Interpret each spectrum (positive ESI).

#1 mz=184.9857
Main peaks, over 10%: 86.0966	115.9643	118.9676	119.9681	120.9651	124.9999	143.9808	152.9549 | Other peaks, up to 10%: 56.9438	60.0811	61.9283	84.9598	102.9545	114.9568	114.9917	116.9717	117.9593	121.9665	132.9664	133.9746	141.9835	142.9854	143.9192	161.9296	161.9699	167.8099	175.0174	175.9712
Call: Likely inorganic or metal-containing ion. Estimated probability 0.80. It comes off at 8.0 min.

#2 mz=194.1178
Main peaks, over 10%: 58.0657 [C3H8N+]	112.9669	135.0442 [C8H7O2+ loss of C3H9N]	148.9774	194.1178 [precursor] | Other peaks, up to 10%: 68.9431	70.9953	71.9296	71.9406	71.9524	89.9506	107.0490 [C7H7O+ loss of C4H9NO]	109.1012	109.9587	111.9685	122.8513	130.9666	130.9775	130.9874	136.0480	142.9672	147.0790	147.9748	163.8601
Call: Tentatively (4-carboxyphenyl)methyl-trimethylazanium, C[N+](C)(C)Cc1ccc(C(=O)O)cc1 (C11H16NO2, [M]+). Estimated probability 0.52. It comes off at 8.1 min.
Structure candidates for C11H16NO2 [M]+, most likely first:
- (4-carboxyphenyl)methyl-trimethylazanium, C[N+](C)(C)Cc1ccc(C(=O)O)cc1: 0.52
- none of these: 0.48

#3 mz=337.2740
Main peaks, over 10%: 55.0547 [C4H7+]	57.0340 [C3H5O+]	57.0705 [C4H9+]	67.0547 [C5H7+]	69.0702 [C5H9+]	79.0547 [C6H7+]	81.0701 [C6H9+]	83.0857 [C6H11+]	93.0700 [C7H9+]	95.0857 [C7H11+]	97.1013 [C7H13+]	107.0855 [C8H11+]	109.1012 [C8H13+]	119.0862 [C9H11+]	123.1169 [C9H15+]	133.1015 [C10H13+]	218.8679	337.2733 [precursor] | Other peaks, up to 10%: 71.0859 [C5H11+]	91.0542 [C7H7+]	97.0648 [C6H9O+]	111.0803 [C7H11O+]	111.1169 [C8H15+]	121.1012 [C9H13+]	149.1330 [C11H17+]	189.0056	231.7448	235.8923
Call: A weak lead: MG 18:2, C21H38O4, [M+H-H2O]+. Estimated probability 0.69. It comes off at 8.1 min.

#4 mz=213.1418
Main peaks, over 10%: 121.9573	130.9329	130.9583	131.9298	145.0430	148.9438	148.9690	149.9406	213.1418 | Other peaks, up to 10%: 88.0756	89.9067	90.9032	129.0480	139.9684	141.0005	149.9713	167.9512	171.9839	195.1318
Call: Likely inorganic or metal-containing ion. Estimated probability 0.80. It comes off at 8.1 min.

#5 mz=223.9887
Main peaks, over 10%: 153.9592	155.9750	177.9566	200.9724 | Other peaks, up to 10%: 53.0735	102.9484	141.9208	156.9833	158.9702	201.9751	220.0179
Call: Likely inorganic or metal-containing ion. Estimated probability 0.80. It comes off at 8.1 min.

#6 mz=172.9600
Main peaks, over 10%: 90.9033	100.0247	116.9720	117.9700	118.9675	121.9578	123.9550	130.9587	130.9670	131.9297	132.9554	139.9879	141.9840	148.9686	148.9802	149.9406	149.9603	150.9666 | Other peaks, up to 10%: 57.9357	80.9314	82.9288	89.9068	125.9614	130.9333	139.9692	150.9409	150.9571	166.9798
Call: Likely inorganic or metal-containing ion. Estimated probability 0.80. It comes off at 8.1 min.

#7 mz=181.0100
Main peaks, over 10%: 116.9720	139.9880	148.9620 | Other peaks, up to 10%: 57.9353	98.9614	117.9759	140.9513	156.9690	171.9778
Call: Likely inorganic or metal-containing ion. Estimated probability 0.80. It comes off at 8.1 min.

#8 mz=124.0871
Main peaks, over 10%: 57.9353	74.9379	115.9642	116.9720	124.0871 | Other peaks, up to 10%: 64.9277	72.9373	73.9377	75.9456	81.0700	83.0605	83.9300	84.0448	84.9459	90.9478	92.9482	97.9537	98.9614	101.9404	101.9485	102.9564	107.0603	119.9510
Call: Likely inorganic or metal-containing ion. Estimated probability 0.80. It comes off at 8.1 min.

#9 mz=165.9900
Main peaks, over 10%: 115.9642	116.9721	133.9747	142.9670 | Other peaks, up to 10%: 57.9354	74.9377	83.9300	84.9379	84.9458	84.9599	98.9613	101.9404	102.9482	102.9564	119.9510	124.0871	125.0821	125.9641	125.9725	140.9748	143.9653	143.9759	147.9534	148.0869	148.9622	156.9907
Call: Likely inorganic or metal-containing ion. Estimated probability 0.80. It comes off at 8.2 min.

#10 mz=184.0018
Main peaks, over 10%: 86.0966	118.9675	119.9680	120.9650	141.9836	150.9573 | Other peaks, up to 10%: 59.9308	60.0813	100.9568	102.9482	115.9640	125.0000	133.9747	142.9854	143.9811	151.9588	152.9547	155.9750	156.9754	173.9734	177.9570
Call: Likely inorganic or metal-containing ion. Estimated probability 0.80. It comes off at 8.2 min.

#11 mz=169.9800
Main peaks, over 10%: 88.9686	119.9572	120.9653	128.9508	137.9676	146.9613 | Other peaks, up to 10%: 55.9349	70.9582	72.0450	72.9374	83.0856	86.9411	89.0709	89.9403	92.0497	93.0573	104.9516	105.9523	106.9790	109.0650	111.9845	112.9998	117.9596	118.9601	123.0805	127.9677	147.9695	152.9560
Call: Likely inorganic or metal-containing ion. Estimated probability 0.80. It comes off at 8.2 min.

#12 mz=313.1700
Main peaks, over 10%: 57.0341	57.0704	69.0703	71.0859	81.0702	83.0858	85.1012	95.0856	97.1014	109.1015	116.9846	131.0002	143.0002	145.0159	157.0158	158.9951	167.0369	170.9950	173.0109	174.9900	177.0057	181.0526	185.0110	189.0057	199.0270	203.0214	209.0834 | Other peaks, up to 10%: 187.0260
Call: Small ions: 109.1015 C8H13+, 97.1014 C7H13+, 95.0856 C7H11+, 85.1012 C6H13+, 83.0858 C6H11+, 81.0702 C6H9+, 71.0859 C5H11+, 69.0703 C5H9+, 57.0704 C4H9+, 57.0341 C3H5O+. It comes off at 8.3 min.

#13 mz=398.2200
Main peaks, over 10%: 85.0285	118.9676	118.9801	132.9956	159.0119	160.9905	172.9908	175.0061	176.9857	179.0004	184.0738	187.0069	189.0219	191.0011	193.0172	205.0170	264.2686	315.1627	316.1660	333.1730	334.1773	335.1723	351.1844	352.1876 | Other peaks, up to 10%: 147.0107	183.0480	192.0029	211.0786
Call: Small ions: 85.0285 C4H5O2+. It comes off at 8.3 min.

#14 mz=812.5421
Main peaks, over 10%: 86.0966 [C5H12N+]	146.9819 [C2H5NaO4P+]	184.0735	629.4755 | Other peaks, up to 10%: 55.0550	57.0706 [C4H9+]	67.0548 [C5H7+]	69.0705	71.0732	71.0859 [C5H11+]	81.0705 [C6H9+]	85.1017	87.1003	93.0703	95.0861 [C7H11+]	97.1018	99.0808	105.0703	107.0860	109.1017	119.0858	125.0003	125.0964	185.0775	527.0387	630.4821 [C33H70NNaO6P+]	753.4702 [C39H71NaO10P+ loss of C3H9N]	812.5493 [precursor]
Call: Best ion formula, uncertain: C42H80NNaO10P+. Estimated probability 0.57. It comes off at 8.3 min.

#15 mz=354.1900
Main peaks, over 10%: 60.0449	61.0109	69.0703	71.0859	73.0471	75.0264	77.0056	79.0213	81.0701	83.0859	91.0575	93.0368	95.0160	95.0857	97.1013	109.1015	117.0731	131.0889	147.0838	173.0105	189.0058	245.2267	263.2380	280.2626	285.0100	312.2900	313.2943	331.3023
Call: Best ion formula, uncertain: C18H28NO6+. This spectrum alone may not be enough to confirm it. Much of the strong signal is not assigned to this ion. It comes off at 8.3 min.

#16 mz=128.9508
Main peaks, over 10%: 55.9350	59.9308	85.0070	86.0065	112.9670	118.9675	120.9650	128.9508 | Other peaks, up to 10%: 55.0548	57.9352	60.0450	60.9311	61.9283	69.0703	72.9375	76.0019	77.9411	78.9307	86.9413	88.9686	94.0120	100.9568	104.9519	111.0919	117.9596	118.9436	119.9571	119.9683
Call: Likely inorganic or metal-containing ion. Estimated probability 0.80. It comes off at 8.3 min.

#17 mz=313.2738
Main peaks, over 10%: 57.0340 [C3H5O+]	57.0705 [C4H9+]	71.0860 [C5H11+]	85.1014 [C6H13+]	95.0857 [C7H11+]	218.8688	313.2736 [precursor] | Other peaks, up to 10%: 69.0700 [C5H9+]	81.0701 [C6H9+]	96.8832	97.1014 [C7H13+]	109.1012 [C8H13+]	111.1155	143.1226	198.9579
Call: Likely the lipid MG 16:0 (C19H38O4, [M+H-H2O]+). Estimated probability 0.81. It comes off at 8.3 min.

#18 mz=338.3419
Main peaks, over 10%: 55.0548 [C4H7+]	57.0705 [C4H9+]	67.0546 [C5H7+]	69.0702 [C5H9+]	71.0860 [C5H11+]	81.0702 [C6H9+]	83.0858 [C6H11+]	85.1013 [C6H13+]	93.0703 [C7H9+]	95.0857 [C7H11+]	97.1012 [C7H13+]	100.0760 [C5H10NO+]	107.0857 [C8H11+]	109.1016 [C8H13+]	111.1170 [C8H15+]	114.0917 [C6H12NO+]	121.1012 [C9H13+]	123.1170 [C9H15+]	135.1171 [C10H15+]	149.1330 [C11H17+]	174.9904	185.0111	189.0058	199.0270	203.0219	303.3049 [C22H39+ loss of H2O + NH3]	321.3145 [C22H41O+ loss of NH3]	338.3419 [precursor]
Call: Likely the lipid FA 22:1 amide (C22H43NO, [M+H]+). Estimated probability 0.82. It comes off at 8.3 min.

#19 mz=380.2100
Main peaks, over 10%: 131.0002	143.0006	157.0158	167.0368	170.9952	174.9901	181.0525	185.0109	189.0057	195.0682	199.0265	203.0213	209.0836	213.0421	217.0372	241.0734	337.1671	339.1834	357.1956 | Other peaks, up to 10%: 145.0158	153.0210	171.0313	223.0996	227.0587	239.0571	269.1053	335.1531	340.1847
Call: Likely metal adduct ion. Estimated probability 0.87. It comes off at 8.4 min.

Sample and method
Source: Mus musculus
Acquired on: Q Exactive
This injection: extract: methanol-water (1:1); sex: female; method: C18 reverse phase, positive ESI, Q Exactive; material: vagina
Dataset: ABX 3D Mouse Plates 17-21
Tags: Antibiotics, mouse models
